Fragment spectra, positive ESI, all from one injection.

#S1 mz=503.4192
# TOP (over 50%)
441.3730 [C30H49O2+] 503.4143 [C31H55N2O3+ (precursor)]
# HIGH (15 to 50%)
191.1765 203.1816 205.1951 [C15H25+] 347.2936 [C23H39O2+] 383.3250 [C22H43N2O3+] 409.3800 423.3554 [C25H47N2O3+] 425.3744 [C25H49N2O3+] 426.3736 [C29H48NO+] 455.3472 468.3739 469.3946 485.3536 485.3888 487.3766
# MID (4 to 15%)
119.0867 [C9H11+] 121.0976 123.1149 187.1469 [C14H19+] 192.1817 217.1927 219.2081 442.3673 [C29H48NO2+] 467.3533 486.3565 486.4118
Annotation?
Best ion formula, uncertain: C31H55N2O3+. A better scan would help confirm this. Observed at 14.9 min.

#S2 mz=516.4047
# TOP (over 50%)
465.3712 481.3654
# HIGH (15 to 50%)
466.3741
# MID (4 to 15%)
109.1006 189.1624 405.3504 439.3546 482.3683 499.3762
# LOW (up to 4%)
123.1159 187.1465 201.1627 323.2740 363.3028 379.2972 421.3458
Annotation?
Best ion formula, uncertain: C32H54NO4+. Observed at 15.0 min.

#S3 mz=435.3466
# TOP (over 50%)
435.3432 [C27H47O4+ (precursor)]
# HIGH (15 to 50%)
153.0534 [C8H9O3+] 225.1119 [C12H17O4+] 253.1417 [C14H21O4+] 263.1626 [C16H23O3+] 267.1581 [C15H23O4+] 281.1742 [C16H25O4+] 295.1889 [C17H27O4+] 309.2032 [C18H29O4+] 323.2190 [C19H31O4+] 337.2373 [C20H33O4+] 351.2517 [C21H35O4+] 417.3356 [C27H45O3+]
# MID (4 to 15%)
97.0992 [C7H13+] 125.0592 [C7H9O2+] 175.1510 235.1291 235.1667 [C15H23O2+] 239.1231 277.1811 [C17H25O3+] 291.1943 [C18H27O3+] 305.2108 [C19H29O3+] 333.2415 [C21H33O3+] 336.3327 347.2545 [C22H35O3+] 361.2721 [C23H37O3+] 365.2608 379.2848 [C23H39O4+]
Best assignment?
Best ion formula, uncertain: C27H47O4+. Observed at 15.2 min.

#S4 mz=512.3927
# TOP (over 50%)
155.0698 [C8H11O3+] 405.3700 [C27H49O2+]
# HIGH (15 to 50%)
99.0434 [C5H7O2+] 171.0648 [C8H11O4+] 333.3150 [C23H41O+] 461.3579 512.3877 [C29H54NO6+ (precursor)]
# MID (4 to 15%)
95.0852 [C7H11+] 111.1173 [C8H15+] 123.1210 125.0608 [C7H9O2+] 127.0761 [C7H11O2+] 127.1480 [C9H19+] 153.0567 289.2866 [C21H37+] 307.2963 [C21H39O+] 351.3246 [C23H43O2+] 387.3596 [C27H47O+] 389.3434 [C26H45O2+] 391.3309 406.3723 417.3306 [C27H45O3+] 431.3498 [C28H47O3+] 435.3445 [C27H47O4+] 449.3583 [C28H49O4+] 462.3641 477.3572 [C29H49O5+] 495.3748
Best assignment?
C29H54NO6+; most likely C29H50O6 as [M+NH4]+. No structure assigned. Observed at 14.9 min.

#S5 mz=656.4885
# TOP (over 50%)
441.3711 [C30H49O2+]
# HIGH (15 to 50%)
107.0854 [C8H11+] 109.1010 [C8H13+] 121.0993 135.1157 149.1320 161.1324 181.0852 [C10H13O3+] 189.1629 191.1780 203.1777 217.1925 [C16H25+] 407.3661 [C30H47+] 421.3437 [C30H45O+] 439.3544 [C30H47O2+] 442.3741 621.4538 [C40H61O5+]
# MID (4 to 15%)
95.0850 [C7H11+] 133.1002 [C10H13+] 147.1152 [C11H15+] 159.1157 [C12H15+] 173.1334 [C13H17+] 199.0958 [C10H15O4+] 201.1631 [C15H21+] 205.1944 [C15H25+] 215.1786 [C16H23+] 297.2545 [C22H33+] 325.2860 [C24H37+]
Annotation?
Best ion formula, uncertain: C40H66NO6+. Observed at 15.1 min.

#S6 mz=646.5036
# TOP (over 50%)
441.3701 [C30H49O2+]
# HIGH (15 to 50%)
171.1008 [C9H15O3+] 189.1116 [C9H17O4+] 442.3739
# MID (4 to 15%)
95.0850 [C7H11+] 109.1011 [C8H13+] 123.1160 135.1158 137.1322 [C10H17+] 149.1309 163.1487 189.1605 191.1784 203.1779 205.1949 [C15H25+] 215.1800 [C16H23+] 217.1939 [C16H25+] 411.3604 [C29H47O+] 423.3604 [C30H47O+]
# LOW (up to 4%)
81.0702 121.0991 193.1962 219.2086 243.2080 393.3575 424.3630
What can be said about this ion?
Best ion formula, uncertain: C39H68NO6+. Observed at 14.9 min.

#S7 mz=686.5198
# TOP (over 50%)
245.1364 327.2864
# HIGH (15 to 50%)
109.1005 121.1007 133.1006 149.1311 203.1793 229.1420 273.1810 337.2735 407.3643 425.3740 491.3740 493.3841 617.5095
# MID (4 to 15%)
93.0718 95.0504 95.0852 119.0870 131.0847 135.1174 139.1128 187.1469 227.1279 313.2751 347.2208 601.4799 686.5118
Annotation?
No confident match or formula. Observed at 14.7 min.

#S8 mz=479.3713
# TOP (over 50%)
419.3503 [C27H47O3+] 479.3701 [C29H51O5+ (precursor)]
# HIGH (15 to 50%)
89.0593 165.0885 265.1779 [C16H25O3+] 279.1926 [C17H27O3+] 293.2088 [C18H29O3+] 307.2270 [C19H31O3+] 321.2367 335.2537 [C21H35O3+] 391.3182 [C25H43O3+] 403.3526 [C27H47O2+] 461.3605 [C29H49O4+]
# MID (4 to 15%)
85.1007 [C6H13+] 113.1315 [C8H17+] 127.1465 [C9H19+] 141.1629 [C10H21+] 151.0755 [C9H11O2+] 153.0547 [C8H9O3+] 179.1068 [C11H15O2+] 195.1003 [C11H15O3+] 223.1309 [C13H19O3+] 233.1498 237.1455 [C14H21O3+] 251.1615 [C15H23O3+] 275.1974 [C18H27O2+] 420.3586 462.3614
Identity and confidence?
C29H51O5+; most likely C29H50O5 as [M+H]+. No structure assigned. Observed at 14.7 min.

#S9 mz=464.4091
# TOP (over 50%)
412.3678
# HIGH (15 to 50%)
397.3450 [C28H45O+] 413.3710 429.3695 [C29H49O2+]
# MID (4 to 15%)
95.0856 [C7H11+] 384.3365 393.3466 [C29H45+] 394.3557 395.3608 411.3587 [C29H47O+]
# LOW (up to 4%)
81.0698 135.1162 149.1332 161.1310 271.2039 275.2711 369.3510 398.3468 430.3721 447.3821
Annotation?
C29H54NO3+; most likely C29H50O3 as [M+NH4]+. No structure assigned. Class: Steroids and steroid derivatives. Observed at 15.1 min.

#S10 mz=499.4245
# TOP (over 50%)
189.1621 439.3535 [C30H47O2+] 499.4232 [C32H55N2O2+ (precursor)]
# HIGH (15 to 50%)
95.0851 [C7H11+] 119.0844 [C9H11+] 121.1014 161.1328 173.1315 [C13H17+] 187.1479 [C14H19+] 201.1644 [C15H21+] 203.1787 440.3551 481.3695 483.3970 [C31H51N2O2+]
# MID (4 to 15%)
109.0990 135.1141 147.1162 [C11H15+] 159.1161 [C12H15+] 163.1477 175.1456 [C8H19N2O2+] 190.1681 199.1506 215.1777 [C16H23+] 249.1856 [C16H25O2+] 323.3251 423.3519 463.4064 [C32H51N2+] 464.4106
Annotation?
Best ion formula, uncertain: C32H55N2O2+. Another ion of the same compound would help confirm this. Observed at 15.1 min.

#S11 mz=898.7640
# TOP (over 50%)
423.3607 [C30H47O+]
# HIGH (15 to 50%)
235.1680 [C15H23O2+] 405.3493 [C30H45+] 424.3652 441.3705 [C30H49O2+]
# MID (4 to 15%)
109.1017 [C8H13+] 191.1786 205.1931 [C15H25+] 335.2700 [C25H35+] 379.3342 [C28H43+] 406.3531 442.3749
# LOW (up to 4%)
163.1106 193.1555 203.1790 219.1724 231.1723
Annotation?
Best ion formula, uncertain: C60H100NO4+. Another ion of the same compound would help confirm this. Observed at 15.0 min.

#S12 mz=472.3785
# TOP (over 50%)
427.3539 [C29H47O2+] 437.3387 [C30H45O2+] 455.3510 [C30H47O3+] 472.3797 [C30H50NO3+ (precursor)]
# HIGH (15 to 50%)
95.0852 [C7H11+] 109.1017 [C8H13+] 121.1008 123.1160 135.1169 137.1317 [C10H17+] 147.1159 [C11H15+] 149.1330 161.1311 163.1501 175.1470 [C13H19+] 177.1611 181.1218 [C11H17O2+] 185.1323 [C14H17+] 191.1796 199.1455 [C15H19+] 203.1784 205.1928 [C15H25+] 213.1259 [C15H17O+] 231.2086 [C17H27+] 419.3281 [C30H43O+] 428.3564 438.3418 456.3540
What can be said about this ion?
Best ion formula, uncertain: C30H50NO3+. Observed at 15.1 min.

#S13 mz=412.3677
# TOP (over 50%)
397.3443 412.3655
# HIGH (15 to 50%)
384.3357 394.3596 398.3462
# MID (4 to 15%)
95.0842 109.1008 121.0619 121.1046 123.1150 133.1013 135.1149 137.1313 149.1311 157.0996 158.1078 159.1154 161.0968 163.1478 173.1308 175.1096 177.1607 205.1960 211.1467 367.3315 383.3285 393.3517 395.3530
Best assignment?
Losses from the precursor: H2O to 394.3596, C2H4 to 384.3357. Observed at 14.8 min.

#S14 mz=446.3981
# TOP (over 50%)
411.3604 [C29H47O+] 412.3683 429.3706 [C29H49O2+]
# HIGH (15 to 50%)
393.3493 [C29H45+] 397.3449 [C28H45O+] 413.3671 428.3562
# MID (4 to 15%)
81.0690 [C6H9+] 95.0867 [C7H11+] 105.0699 [C8H9+] 107.0843 [C8H11+] 111.1174 [C8H15+] 121.1026 123.1169 133.1013 [C10H13+] 136.1180 149.1329 163.1496 203.1749 253.1921 271.2062 275.2687 384.3283 [C26H42NO+] 394.3542 395.3651 398.3459 412.4333 430.3722
Annotation?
C29H52NO2+; most likely C29H48O2 as [M+NH4]+. No structure assigned. Observed at 15.2 min.

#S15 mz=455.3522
# TOP (over 50%)
421.3448 437.3393 [C30H45O2+] 439.3560 455.3494 [C30H47O3+ (precursor)]
# HIGH (15 to 50%)
205.1941 [C15H25+] 438.3411
# MID (4 to 15%)
95.0863 [C7H11+] 109.0995 [C8H13+] 121.1000 123.1161 135.1177 147.1140 149.1321 159.1202 161.1311 187.1461 [C14H19+] 189.1651 191.1753 199.1493 [C15H19+] 201.1621 [C15H21+] 203.1395 203.1771 215.1766 [C16H23+] 217.1941 [C16H25+] 231.2085 [C17H27+] 245.2243 [C18H29+] 419.3288 [C30H43O+] 421.3983
What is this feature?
Composition C30H47O3+; not identified further. Observed at 15.2 min.

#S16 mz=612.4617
# TOP (over 50%)
423.3600 [C30H47O+]
# HIGH (15 to 50%)
137.1328 [C10H17+] 405.3475 [C30H45+] 424.3641
# MID (4 to 15%)
95.0843 [C7H11+] 109.0992 [C8H13+] 123.1179 135.1169 151.1479 [C11H19+] 155.0705 [C8H11O3+] 163.1475 173.0793 [C8H13O4+] 193.1934 [C14H25+] 203.1750 205.1892 217.1908 255.2097 [C19H27+] 273.2223 [C19H29O+] 425.3731 [C30H49O+]
# LOW (up to 4%)
189.1125 191.1763 218.1968 229.1590 271.2396
Identity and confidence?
Best ion formula, uncertain: C38H62NO5+. Observed at 14.9 min.

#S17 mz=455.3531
# TOP (over 50%)
437.3401 [C30H45O2+] 438.3435 439.3516 455.3499 [C30H47O3+ (precursor)]
# HIGH (15 to 50%)
419.3305 [C30H43O+] 421.3422
# MID (4 to 15%)
95.0851 [C7H11+] 109.0994 [C8H13+] 119.0868 [C9H11+] 121.1014 147.1141 149.1314 151.1479 [C11H19+] 163.0730 163.1507 173.1311 [C13H17+] 177.1629 [C13H21+] 181.0830 187.1462 [C14H19+] 189.1635 191.1768 203.1780 205.1971 [C15H25+] 215.1784 [C16H23+] 217.1957 [C16H25+] 219.2079 [C16H27+] 231.2109 [C17H27+] 420.3308
What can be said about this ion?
C30H47O3+; most likely C30H46O3 as [M+H]+. No structure assigned. Observed at 14.8 min.

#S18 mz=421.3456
# TOP (over 50%)
421.3447 [C30H45O+ (precursor)]
# MID (4 to 15%)
109.0996 [C8H13+] 150.0289 217.1940 [C16H25+] 403.3462
# LOW (up to 4%)
107.0863 [C8H11+] 119.0849 [C9H11+] 121.1010 123.1180 135.1147 145.1080 159.1199 163.1461 173.1302 [C13H17+] 175.1488 [C13H19+] 187.1455 [C14H19+] 189.1276 [C13H17O+] 189.1659 191.1424 [C13H19O+] 191.1800 201.1691 203.1444 [C14H19O+] 203.1512 203.1758 217.1591 [C15H21O+] 255.2073 [C19H27+] 269.1866 [C19H25O+] 271.1993
Annotation?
Composition C30H45O+; not identified further. A better scan would help confirm this. Observed at 15.3 min.

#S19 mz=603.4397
# TOP (over 50%)
437.3390 [C30H45O2+]
# HIGH (15 to 50%)
149.0957 [C10H13O+] 175.1476 [C13H19+] 438.3412 603.4376 [C40H59O4+ (precursor)]
# MID (4 to 15%)
95.0862 [C7H11+] 107.0830 109.0998 [C8H13+] 119.0874 121.1031 133.1021 [C10H13+] 147.1158 [C11H15+] 161.1295 163.1488 173.1304 [C13H17+] 187.1462 [C14H19+] 189.1604 191.1786 199.1498 [C15H19+] 201.1625 [C15H21+] 217.1969 [C16H25+] 219.1975 [C12H27O3+] 229.1955 [C17H25+] 241.1929 [C18H25+] 293.2262 [C22H29+] 379.2948 [C27H39O+] 403.3393 [C30H43+] 407.3616 [C30H47+]
Best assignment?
Best ion formula, uncertain: C40H59O4+. A better scan would help confirm this. Observed at 15.3 min.

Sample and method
Source given for the study: eudicotyledons
Acquired on: Maxis II q-TOF
Preparation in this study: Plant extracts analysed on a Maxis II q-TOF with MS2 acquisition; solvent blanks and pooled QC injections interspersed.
Data set: Various plant parts
